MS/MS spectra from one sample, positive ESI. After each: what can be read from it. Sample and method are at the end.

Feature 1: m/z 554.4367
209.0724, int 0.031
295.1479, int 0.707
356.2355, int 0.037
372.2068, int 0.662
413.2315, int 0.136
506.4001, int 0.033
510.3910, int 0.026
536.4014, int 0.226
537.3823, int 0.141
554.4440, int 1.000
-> Tentative composition C32H60NO6+. This scan alone may not settle the call. Elutes at 1263 s.

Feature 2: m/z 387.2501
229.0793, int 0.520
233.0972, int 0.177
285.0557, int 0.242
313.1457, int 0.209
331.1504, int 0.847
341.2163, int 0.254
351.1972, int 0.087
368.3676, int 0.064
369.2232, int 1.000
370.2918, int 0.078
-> Tentative composition C22H36NaO4+. This scan alone may not settle the call. Much of the strong signal is not assigned to this ion. Elutes at 1133 s.

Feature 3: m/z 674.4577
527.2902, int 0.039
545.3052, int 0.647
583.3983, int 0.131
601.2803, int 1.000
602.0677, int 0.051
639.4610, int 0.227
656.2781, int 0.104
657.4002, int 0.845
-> Tentative composition C39H64NO8+. This scan alone may not settle the call. Much of the strong signal is not assigned to this ion. Elutes at 1157 s.

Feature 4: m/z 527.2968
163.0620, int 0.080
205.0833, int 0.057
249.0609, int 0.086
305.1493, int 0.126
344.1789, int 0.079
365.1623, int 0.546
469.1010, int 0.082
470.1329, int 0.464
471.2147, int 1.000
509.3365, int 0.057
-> Tentative composition C31H43O7+. This scan alone may not settle the call. Elutes at 1164 s.

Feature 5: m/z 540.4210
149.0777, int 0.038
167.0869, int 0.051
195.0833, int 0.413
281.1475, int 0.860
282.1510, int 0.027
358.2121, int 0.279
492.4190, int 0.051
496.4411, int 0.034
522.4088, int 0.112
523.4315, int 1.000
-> Tentative composition C31H58NO6+. This scan alone may not settle the call. Much of the strong signal is not assigned to this ion. Elutes at 1231 s.

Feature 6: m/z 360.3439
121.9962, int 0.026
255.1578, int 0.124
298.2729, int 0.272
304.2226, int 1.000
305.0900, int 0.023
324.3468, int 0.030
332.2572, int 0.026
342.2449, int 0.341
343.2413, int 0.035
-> Tentative composition C21H46NO3+. This scan alone may not settle the call. Elutes at 1186 s.

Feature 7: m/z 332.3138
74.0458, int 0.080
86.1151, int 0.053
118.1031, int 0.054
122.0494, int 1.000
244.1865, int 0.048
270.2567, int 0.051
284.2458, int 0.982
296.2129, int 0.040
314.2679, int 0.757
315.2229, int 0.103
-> Tentative composition C19H42NO3+. This scan alone may not settle the call. Elutes at 1163 s.

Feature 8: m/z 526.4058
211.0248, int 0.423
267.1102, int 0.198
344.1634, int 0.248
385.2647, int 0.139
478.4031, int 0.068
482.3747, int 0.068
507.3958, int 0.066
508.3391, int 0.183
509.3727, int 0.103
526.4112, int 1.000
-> Tentative composition C30H56NO6+. This scan alone may not settle the call. Elutes at 1237 s.

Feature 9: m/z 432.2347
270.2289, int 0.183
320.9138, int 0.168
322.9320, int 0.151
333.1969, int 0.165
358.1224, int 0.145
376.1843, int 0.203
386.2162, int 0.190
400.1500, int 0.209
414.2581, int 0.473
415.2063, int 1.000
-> Tentative composition C24H34NO6+. This scan alone may not settle the call. Elutes at 1158 s.

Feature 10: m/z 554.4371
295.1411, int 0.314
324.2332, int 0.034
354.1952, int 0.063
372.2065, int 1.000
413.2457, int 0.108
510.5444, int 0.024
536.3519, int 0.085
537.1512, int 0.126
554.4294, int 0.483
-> Tentative composition C32H60NO6+. This scan alone may not settle the call. Much of the strong signal is not assigned to this ion. Elutes at 1201 s.

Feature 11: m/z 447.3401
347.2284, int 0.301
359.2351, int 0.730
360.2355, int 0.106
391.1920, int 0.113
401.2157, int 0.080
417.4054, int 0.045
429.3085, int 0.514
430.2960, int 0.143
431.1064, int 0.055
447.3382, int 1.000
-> Tentative composition C26H48NaO4+. This scan alone may not settle the call. Much of the strong signal is not assigned to this ion. Elutes at 1191 s.

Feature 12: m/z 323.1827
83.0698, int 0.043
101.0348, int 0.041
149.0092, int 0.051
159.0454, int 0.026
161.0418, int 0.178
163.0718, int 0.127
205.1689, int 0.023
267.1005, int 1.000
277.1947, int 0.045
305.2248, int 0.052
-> Tentative composition C18H27O5+. This scan alone may not settle the call. Much of the strong signal is not assigned to this ion. Elutes at 1169 s.

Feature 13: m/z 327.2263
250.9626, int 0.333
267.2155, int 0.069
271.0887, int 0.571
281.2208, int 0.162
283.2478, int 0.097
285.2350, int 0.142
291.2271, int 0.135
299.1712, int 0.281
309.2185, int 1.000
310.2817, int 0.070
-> Losses from the precursor: H2O to 309.2185, CH2O2 to 281.2208. Formula: undetermined. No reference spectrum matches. Elutes at 1200 s.

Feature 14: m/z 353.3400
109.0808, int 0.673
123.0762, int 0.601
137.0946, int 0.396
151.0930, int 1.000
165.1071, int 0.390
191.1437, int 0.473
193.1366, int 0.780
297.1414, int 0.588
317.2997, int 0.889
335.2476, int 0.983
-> Tentative composition C23H45O2+. This scan alone may not settle the call. Much of the strong signal is not assigned to this ion. Elutes at 1247 s.

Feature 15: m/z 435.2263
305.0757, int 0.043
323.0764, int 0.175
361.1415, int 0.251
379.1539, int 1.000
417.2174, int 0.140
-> Losses from the precursor: H2O to 417.2174. Tentative formulas, best first: C26H31N2O4+ (46% of fragment height). If right, neutral C26H30N2O4, [M+H]+. Assuming C26H31N2O4+: fragments: 417.2174 C26H29N2O3+, 361.1415 C23H21O4+. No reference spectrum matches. Elutes at 1216 s.

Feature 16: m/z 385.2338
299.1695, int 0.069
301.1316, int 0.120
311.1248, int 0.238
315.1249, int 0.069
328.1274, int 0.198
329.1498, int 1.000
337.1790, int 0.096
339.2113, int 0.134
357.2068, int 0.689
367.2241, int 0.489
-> Tentative composition C24H33O4+. This scan alone may not settle the call. Much of the strong signal is not assigned to this ion. Elutes at 1211 s.

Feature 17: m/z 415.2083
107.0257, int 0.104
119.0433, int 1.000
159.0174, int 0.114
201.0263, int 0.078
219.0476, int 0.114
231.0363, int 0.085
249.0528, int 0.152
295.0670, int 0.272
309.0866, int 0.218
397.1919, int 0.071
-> Tentative composition C24H31O6+. This scan alone may not settle the call. Much of the strong signal is not assigned to this ion. Elutes at 1168 s.

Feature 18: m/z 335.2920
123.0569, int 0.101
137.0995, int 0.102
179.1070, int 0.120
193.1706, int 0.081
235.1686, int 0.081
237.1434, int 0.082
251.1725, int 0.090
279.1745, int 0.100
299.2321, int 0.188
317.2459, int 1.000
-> Tentative composition C22H39O2+. This scan alone may not settle the call. Much of the strong signal is not assigned to this ion. Elutes at 1127 s.

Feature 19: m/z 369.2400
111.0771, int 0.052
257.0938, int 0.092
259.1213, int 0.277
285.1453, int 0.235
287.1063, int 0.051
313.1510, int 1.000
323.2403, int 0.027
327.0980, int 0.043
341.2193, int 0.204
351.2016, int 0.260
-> Tentative composition C24H33O3+. This scan alone may not settle the call. Much of the strong signal is not assigned to this ion. Elutes at 1138 s.

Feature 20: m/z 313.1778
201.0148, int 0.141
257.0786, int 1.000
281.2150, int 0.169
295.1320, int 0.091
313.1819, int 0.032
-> Tentative composition C20H25O3+. This scan alone may not settle the call. Much of the strong signal is not assigned to this ion. Elutes at 1242 s.

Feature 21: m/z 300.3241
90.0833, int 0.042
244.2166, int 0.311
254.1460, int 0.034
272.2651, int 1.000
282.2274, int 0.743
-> Tentative composition C19H42NO+. This scan alone may not settle the call. Elutes at 1202 s.

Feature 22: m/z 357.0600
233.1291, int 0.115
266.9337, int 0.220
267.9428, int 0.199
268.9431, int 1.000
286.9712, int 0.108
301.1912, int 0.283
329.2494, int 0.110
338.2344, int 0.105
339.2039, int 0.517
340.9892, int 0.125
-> Reads as inorganic or metal-containing ion. This scan alone may not settle the call. Elutes at 1192 s.

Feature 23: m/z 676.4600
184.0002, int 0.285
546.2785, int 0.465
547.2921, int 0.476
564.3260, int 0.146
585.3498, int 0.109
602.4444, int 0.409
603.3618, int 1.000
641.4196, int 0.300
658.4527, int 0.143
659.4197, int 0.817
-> Losses from the precursor: H2O to 658.4527, H2O + NH3 to 641.4196. Tentative formulas, best first: C42H62NO6+ (66% of fragment height). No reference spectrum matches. Elutes at 1162 s.

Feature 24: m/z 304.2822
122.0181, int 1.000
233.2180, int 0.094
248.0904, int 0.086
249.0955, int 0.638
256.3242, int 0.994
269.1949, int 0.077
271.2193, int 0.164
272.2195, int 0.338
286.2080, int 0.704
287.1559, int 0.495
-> Tentative composition C17H38NO3+. This scan alone may not settle the call. Much of the strong signal is not assigned to this ion. Elutes at 1213 s.

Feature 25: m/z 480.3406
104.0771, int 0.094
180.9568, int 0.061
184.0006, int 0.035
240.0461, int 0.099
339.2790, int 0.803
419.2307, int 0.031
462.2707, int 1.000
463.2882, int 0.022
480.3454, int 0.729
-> Composition C24H51NO6P+; not identified further. This scan alone may not settle the call. Elutes at 1147 s.

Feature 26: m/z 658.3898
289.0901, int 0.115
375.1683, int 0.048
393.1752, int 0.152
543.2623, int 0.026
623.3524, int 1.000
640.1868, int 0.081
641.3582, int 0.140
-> Likely formula C37H52O9 ([M+NH4]+, ion C37H56NO9+). This scan alone may not settle the call. Elutes at 1136 s.
Assigned peaks: 289.0901: C12H17O8+; 623.3524: C37H51O8+ (loss of H2O + NH3); 641.3582: C37H53O9+ (loss of NH3)

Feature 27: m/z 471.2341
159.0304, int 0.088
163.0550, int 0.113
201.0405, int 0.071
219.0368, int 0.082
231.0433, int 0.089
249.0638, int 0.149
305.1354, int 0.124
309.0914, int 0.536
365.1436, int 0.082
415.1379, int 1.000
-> Composition C27H35O7+; not identified further. This scan alone may not settle the call. Much of the strong signal is not assigned to this ion. Elutes at 1167 s.

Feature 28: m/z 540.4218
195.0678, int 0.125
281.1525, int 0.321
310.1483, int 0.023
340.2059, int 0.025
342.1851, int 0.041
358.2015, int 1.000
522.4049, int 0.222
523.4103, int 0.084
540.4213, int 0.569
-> Tentative composition C31H58NO6+. This scan alone may not settle the call. Elutes at 1170 s.

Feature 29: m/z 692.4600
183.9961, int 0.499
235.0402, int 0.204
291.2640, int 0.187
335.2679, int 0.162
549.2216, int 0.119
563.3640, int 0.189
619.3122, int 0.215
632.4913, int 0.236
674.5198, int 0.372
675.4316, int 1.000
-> Likely formula C41H61N3O6 ([M+H]+, ion C41H62N3O6+). This scan alone may not settle the call. Elutes at 1193 s.
Assigned peaks: 335.2679: C20H35N2O2+; 563.3640: C38H47N2O2+; 675.4316: C41H59N2O6+ (loss of NH3)

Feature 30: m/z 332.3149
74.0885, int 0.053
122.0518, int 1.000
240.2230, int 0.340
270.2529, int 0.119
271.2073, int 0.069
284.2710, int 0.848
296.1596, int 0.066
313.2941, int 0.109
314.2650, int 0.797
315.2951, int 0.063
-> Tentative composition C19H42NO3+. This scan alone may not settle the call. Elutes at 1233 s.

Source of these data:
Sample origin: Homo sapiens
MS platform: LTQ Orbitrap Velos
Preparation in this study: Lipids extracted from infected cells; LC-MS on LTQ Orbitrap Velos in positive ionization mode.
Run details: treatment: icSARS-CoV infection; dose: MOI 5; method: lipidomics, positive ionization, LTQ Orbitrap Velos; material: cells; strain: 2B4; time: 60 h post-infection
Study: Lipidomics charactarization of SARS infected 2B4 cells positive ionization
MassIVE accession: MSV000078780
